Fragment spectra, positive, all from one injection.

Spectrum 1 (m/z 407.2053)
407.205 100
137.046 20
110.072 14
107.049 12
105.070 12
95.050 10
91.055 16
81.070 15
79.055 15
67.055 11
Formula candidates: C21H26F3N4O+ (score 0.70, explains 96%). If right, neutral C21H25F3N4O, [M+H]+. Under C21H26F3N4O+: fragments: 137.046 C5H5N4O+, 110.072 C5H8N3+, 107.049 C7H7O+, 105.070 C8H9+, 95.050 C6H7O+, 91.055 C7H7+, 81.070 C6H9+, 67.055 C5H7+. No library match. Retention time: 2.3 min.

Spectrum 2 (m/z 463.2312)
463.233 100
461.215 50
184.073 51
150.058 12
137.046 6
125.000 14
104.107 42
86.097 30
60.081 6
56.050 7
Small ions: 104.107 C5H14NO+, 86.097 C5H12N+, 60.081 C3H10N+, 56.050 C3H6N+. No formula scored well. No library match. Retention time: 2.3 min.

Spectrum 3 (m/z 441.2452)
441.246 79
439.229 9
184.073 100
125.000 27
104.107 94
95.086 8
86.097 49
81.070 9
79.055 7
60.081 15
A weak lead: PC 11:0, C19H38NO8P, [M+H]+. What was isolated is the M+1 isotope of that ion. Confidence 0.67. Retention time: 2.4 min.

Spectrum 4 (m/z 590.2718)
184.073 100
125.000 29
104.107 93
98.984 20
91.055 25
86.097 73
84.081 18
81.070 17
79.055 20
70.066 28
Small ions: 104.107 C5H14NO+, 91.055 C7H7+, 86.097 C5H12N+, 84.081 C5H10N+, 81.070 C6H9+, 79.055 C6H7+, 70.066 C4H8N+. Formula candidates: C27H45NO11P+ (score 0.34, explains 97%). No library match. Retention time: 2.4 min.

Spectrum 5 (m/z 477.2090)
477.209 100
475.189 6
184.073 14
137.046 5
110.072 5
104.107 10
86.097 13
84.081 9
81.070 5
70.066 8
Small ions: 110.072 C5H8N3+, 104.107 C5H14NO+, 86.097 C5H12N+, 84.081 C5H10N+, 81.070 C6H9+, 70.066 C4H8N+. Formula candidates: C21H29N6O7+ (score 0.15, explains 91%). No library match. Retention time: 2.4 min.

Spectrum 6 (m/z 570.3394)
570.340 6 C26H53NO10P+ (precursor)
552.329 5 C26H51NO9P+ (H2O lost)
452.240 4 C20H39NO8P+
185.077 5
184.073 100 C5H15NO4P+
125.000 25 C2H6O4P+
104.107 47 C5H14NO+
86.097 43 C5H12N+
71.073 4
60.081 12 C3H10N+
A weak lead: LPC 18:1;O3, C26H52NO10P, [M+H]+. A better scan would help confirm this. Confidence 0.88. Retention time: 2.4 min.

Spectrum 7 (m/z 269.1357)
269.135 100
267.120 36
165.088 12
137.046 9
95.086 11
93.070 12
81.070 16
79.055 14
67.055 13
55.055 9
Small ions: 95.086 C7H11+, 93.070 C7H9+, 81.070 C6H9+, 79.055 C6H7+, 67.055 C5H7+, 55.055 C4H7+. No formula scored well. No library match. Retention time: 2.4 min.

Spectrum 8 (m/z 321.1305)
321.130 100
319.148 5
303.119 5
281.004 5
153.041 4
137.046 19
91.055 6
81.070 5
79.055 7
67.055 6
Small ions: 91.055 C7H7+, 81.070 C6H9+, 79.055 C6H7+, 67.055 C5H7+. Formula candidates: C13H25N2O3S2+ (score 0.38, explains 81%). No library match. Retention time: 2.4 min.

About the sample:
Organism: Mus musculus
Acquired on: Q Exactive
Run details: extract: methanol-water (1:1); method: C8 column, positive mode, Q Exactive; treatment: carnitine; material: heart slices; latitude and longitude as deposited: 35.19 N, 97.44 W
Data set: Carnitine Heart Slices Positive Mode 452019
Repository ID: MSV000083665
